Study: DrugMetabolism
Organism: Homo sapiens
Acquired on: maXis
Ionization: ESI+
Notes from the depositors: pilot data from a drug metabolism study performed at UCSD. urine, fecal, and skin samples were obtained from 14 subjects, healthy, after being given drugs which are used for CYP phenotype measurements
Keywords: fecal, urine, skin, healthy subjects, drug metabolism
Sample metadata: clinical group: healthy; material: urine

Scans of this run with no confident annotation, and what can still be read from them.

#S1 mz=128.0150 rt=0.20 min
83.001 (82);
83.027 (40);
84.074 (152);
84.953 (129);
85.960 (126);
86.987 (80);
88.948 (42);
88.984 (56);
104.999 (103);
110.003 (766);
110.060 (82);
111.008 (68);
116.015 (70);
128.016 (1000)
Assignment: The ion is C5H6NOS+. This scan alone may not settle the call.

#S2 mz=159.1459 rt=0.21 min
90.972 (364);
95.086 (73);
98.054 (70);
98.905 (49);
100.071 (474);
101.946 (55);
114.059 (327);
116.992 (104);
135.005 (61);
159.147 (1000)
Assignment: Mass differences fit C3H9N to 100.071.

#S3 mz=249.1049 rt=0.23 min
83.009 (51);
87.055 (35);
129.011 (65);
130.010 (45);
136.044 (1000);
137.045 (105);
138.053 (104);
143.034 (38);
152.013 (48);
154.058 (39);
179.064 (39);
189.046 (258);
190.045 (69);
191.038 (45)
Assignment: Best ion formula, uncertain: C8H14N6NaO2+. This scan alone may not settle the call. Much of the strong signal is not assigned to this ion.

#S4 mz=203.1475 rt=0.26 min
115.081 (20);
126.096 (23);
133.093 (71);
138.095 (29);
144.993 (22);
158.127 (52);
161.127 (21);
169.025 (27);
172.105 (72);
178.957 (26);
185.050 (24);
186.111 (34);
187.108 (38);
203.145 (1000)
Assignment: Mass differences fit CH5N to 172.105, CH3NO to 158.127.

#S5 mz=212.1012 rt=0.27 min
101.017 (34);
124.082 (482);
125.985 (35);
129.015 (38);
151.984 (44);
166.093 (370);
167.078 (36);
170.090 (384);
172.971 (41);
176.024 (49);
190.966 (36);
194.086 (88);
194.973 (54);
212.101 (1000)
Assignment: The ion is C9H14N3O3+. This scan alone may not settle the call.

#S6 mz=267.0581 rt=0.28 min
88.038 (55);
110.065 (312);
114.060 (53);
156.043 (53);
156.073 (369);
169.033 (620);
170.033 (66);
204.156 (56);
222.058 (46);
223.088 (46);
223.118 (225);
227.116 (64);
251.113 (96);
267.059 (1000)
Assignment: The ion is C9H12N2NaO6+. This ion alone may not settle the call.

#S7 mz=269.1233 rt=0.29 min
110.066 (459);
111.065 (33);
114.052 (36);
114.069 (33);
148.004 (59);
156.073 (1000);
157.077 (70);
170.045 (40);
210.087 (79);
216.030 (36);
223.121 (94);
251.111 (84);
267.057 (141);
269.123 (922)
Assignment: Best ion formula, uncertain: C11H17N4O4+. This scan alone may not settle the call. Much of the strong signal is not assigned to this ion.

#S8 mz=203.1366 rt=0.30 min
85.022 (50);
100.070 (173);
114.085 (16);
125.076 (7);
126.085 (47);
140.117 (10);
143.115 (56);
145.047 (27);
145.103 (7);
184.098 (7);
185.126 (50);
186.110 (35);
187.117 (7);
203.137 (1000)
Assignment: Ion C9H19N2O3+, likely [M+H]+ of C9H18N2O3; structure open.

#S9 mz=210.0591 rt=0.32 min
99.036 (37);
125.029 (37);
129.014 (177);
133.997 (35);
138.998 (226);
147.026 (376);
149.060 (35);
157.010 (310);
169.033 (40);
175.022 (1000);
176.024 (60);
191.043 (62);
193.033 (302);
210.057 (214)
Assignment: Best ion formula, uncertain: C6H12NO7+. This ion alone may not settle the call. Estimated probability 0.50.
Assigned peaks: 175.022 C6H7O6+ (loss of H2O + NH3); 193.033 C6H9O7+ (loss of NH3); 210.057 C6H12NO7+ precursor

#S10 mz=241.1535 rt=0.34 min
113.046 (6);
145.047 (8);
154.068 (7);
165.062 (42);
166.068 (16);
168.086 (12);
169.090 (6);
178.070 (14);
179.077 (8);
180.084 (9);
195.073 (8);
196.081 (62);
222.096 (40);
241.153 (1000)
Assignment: Best ion formula, uncertain: C12H21N2O3+.

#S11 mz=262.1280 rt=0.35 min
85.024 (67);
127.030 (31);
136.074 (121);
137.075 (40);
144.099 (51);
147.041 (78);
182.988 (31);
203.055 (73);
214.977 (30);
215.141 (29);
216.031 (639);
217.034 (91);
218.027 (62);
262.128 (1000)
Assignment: Best ion formula, uncertain: C11H20NO6+. This ion alone may not settle the call.

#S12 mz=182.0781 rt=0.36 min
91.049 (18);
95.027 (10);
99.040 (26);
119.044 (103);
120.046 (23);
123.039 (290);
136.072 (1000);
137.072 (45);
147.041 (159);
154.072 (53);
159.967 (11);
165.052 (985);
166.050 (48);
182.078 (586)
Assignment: Best ion formula, uncertain: C7H13NNaO3+. This scan alone may not settle the call. Estimated probability 0.73.
Assigned peaks: 136.072 C6H11NNaO+ (loss of CH2O2); 165.052 C7H10NaO3+ (loss of NH3); 182.078 C7H13NNaO3+ precursor

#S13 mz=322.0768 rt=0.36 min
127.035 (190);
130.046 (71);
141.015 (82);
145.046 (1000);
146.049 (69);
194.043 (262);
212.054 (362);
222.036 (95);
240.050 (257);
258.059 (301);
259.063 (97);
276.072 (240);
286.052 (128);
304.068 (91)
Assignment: Ion C11H16NO10+, likely [M+H]+ of C11H15NO10; structure open. Class: Carboxylic acids and derivatives. Estimated probability 0.92.
Structure candidates for C11H15NO10 [M+H]+, most likely first: O=C(O)CCC(NC(=O)CC(O)(CC(=O)O)C(=O)O)C(=O)O 0.14; O=C(O)CCC(NC(CC(C(=O)O)C(=O)O)C(=O)O)C(=O)O (in silico) 0.05; not listed 0.81
Assigned peaks: 194.043 C9H8NO4+; 212.054 C9H10NO5+; 240.050 C10H10NO6+ (loss of CH6O4); 258.059 C10H12NO7+ (loss of CH2O2 + H2O); 276.072 C10H14NO8+ (loss of CH2O2); 286.052 C11H12NO8+ (loss of 2 H2O); 304.068 C11H14NO9+ (loss of H2O)

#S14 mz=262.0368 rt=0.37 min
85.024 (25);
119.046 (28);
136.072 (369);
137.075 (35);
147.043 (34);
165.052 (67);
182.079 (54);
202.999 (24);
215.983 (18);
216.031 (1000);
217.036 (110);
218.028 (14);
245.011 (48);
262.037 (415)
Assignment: Likely tyrosine O-sulfate, NC(Cc1ccc(OS(=O)(=O)O)cc1)C(=O)O (C9H11NO6S, [M+H]+). Estimated probability 0.73.
Structure candidates for C9H11NO6S [M+H]+, most likely first: tyrosine O-sulfate, NC(Cc1ccc(OS(=O)(=O)O)cc1)C(=O)O 0.73; not listed 0.27
Assigned peaks: 165.052 C9H9O3+ (loss of H3NO3S); 182.079 C9H12NO3+ (loss of SO3); 216.031 C8H10NO4S+ (loss of CH2O2); 245.011 C9H9O6S+ (loss of NH3); 262.037 C9H12NO6S+ precursor

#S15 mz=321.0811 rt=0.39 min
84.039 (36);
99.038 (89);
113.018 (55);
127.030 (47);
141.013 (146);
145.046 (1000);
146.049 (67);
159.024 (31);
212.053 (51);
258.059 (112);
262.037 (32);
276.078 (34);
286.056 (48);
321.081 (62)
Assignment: Best ion formula, uncertain: C12H17O10+. Much of the strong signal is not assigned to this ion.

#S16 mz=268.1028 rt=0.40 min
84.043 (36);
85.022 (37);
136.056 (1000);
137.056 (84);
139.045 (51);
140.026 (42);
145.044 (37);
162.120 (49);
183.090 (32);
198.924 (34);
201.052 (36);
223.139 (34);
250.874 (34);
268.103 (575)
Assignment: The ion is C10H14N5O4+. This scan alone may not settle the call. Much of the strong signal is not assigned to this ion.

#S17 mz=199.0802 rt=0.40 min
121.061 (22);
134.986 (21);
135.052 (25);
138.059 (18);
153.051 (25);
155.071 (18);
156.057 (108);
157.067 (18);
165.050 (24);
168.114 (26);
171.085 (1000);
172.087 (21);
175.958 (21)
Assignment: Best ion formula, uncertain: C7H11N4O3+. This scan alone may not settle the call.

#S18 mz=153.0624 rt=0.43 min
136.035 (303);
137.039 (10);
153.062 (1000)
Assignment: Best ion formula, uncertain: C5H10N2NaO2+. This scan alone may not settle the call. Estimated probability 0.78.
Assigned peaks: 136.035 C5H7NNaO2+ (loss of NH3); 153.062 C5H10N2NaO2+ precursor

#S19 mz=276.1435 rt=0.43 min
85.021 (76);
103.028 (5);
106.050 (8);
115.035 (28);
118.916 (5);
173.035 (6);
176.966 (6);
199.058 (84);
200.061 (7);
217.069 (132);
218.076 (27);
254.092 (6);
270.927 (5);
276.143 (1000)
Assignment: Best ion formula, uncertain: C12H22NO6+. Class: Fatty Acyls. Estimated probability 0.86.
Assigned peaks: 106.050 C3H8NO3+; 199.058 C9H11O5+ (loss of C3H11NO); 217.069 C9H13O6+ (loss of C3H9N); 276.143 C12H22NO6+ precursor

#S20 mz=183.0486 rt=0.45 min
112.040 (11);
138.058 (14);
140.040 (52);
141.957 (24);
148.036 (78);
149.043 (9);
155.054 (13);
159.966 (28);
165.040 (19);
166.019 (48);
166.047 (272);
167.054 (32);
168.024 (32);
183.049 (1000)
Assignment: Best ion formula, uncertain: C6H7N4O3+. Estimated probability 0.64.
Structure candidates for C6H6N4O3 [M+H]+, most likely first: Cn1c(=O)[nH]c(=O)c2c1ncn2O (in silico) 0.09; 3-hydroxy-9-methylpurine-2,6-dione, Cn1cnc2c(=O)[nH]c(=O)n(O)c21 0.09; 3-hydroxy-7-methylpurine-2,6-dione, Cn1cnc2c1c(=O)[nH]c(=O)n2O 0.05; not listed 0.77
Assigned peaks: 112.040 C5H6NO2+ (loss of CHN3O); 155.054 C5H7N4O2+ (loss of CO); 165.040 C6H5N4O2+ (loss of H2O); 183.049 C6H7N4O3+ precursor

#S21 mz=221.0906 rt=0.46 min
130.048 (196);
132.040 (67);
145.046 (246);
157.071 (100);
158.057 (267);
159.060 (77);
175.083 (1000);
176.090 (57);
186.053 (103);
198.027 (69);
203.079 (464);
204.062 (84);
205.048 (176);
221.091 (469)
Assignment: Best ion formula, uncertain: C11H13N2O3+. This scan alone may not settle the call.

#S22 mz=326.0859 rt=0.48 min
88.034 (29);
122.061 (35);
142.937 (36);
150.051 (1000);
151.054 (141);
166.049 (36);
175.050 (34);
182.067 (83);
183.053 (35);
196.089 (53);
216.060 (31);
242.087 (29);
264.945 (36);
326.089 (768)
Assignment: The ion is C14H16NO8+. This scan alone may not settle the call. Estimated probability 0.97.

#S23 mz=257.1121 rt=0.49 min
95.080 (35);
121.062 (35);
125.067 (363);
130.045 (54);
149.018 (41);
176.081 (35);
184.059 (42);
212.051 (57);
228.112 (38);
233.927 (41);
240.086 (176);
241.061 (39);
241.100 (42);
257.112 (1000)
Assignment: Best ion formula, uncertain: C11H17N2O5+. This scan alone may not settle the call.

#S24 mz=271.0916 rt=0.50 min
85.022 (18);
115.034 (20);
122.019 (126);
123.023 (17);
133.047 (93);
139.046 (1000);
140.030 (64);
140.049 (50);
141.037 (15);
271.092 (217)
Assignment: Ion C11H15N2O6+, likely [M+H]+ of C11H14N2O6; structure open. Estimated probability 0.84.
Structure candidates for C11H14N2O6 [M+H]+, most likely first: 1 Beta-ribofuranosylpyridin-4-one 3-carboxamide, NC(=O)c1cn(C2OC(CO)C(O)C2O)ccc1=O 0.14; NC(=O)c1cccn(C2OC(CO)C(O)C2O)c1=O 0.06; not listed 0.80

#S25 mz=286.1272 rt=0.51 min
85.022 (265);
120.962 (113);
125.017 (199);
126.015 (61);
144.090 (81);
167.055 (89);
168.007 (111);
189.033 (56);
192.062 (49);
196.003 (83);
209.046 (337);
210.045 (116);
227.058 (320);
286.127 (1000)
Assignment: The ion is C13H20NO6+. This scan alone may not settle the call.

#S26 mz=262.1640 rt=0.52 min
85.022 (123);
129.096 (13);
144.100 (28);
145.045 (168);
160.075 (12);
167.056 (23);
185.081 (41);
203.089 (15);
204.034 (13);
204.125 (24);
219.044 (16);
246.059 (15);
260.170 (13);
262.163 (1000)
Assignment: Ion C12H24NO5+, likely [M+H]+ of C12H23NO5; structure open.

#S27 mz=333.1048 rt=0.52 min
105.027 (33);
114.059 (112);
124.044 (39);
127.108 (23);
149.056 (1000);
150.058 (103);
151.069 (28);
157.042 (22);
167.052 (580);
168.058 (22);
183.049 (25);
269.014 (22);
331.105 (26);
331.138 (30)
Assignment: Likely metal adduct ion. Estimated probability 0.66.

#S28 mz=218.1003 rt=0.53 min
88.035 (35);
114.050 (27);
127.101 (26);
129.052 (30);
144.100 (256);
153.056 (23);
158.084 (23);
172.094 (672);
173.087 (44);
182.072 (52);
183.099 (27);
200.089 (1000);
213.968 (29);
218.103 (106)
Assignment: Best ion formula, uncertain: C9H16NO5+. This ion alone may not settle the call. Estimated probability 0.58.
Assigned peaks: 144.100 C7H14NO2+ (loss of C2H2O3); 172.094 C8H14NO3+ (loss of CH2O2); 200.089 C9H14NO4+ (loss of H2O); 218.103 C9H16NO5+ precursor

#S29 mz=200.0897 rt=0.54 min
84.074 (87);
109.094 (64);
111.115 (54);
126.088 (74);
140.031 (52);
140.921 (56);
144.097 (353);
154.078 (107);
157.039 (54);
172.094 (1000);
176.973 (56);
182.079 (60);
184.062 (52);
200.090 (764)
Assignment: The ion is C9H14NO4+. This scan alone may not settle the call.
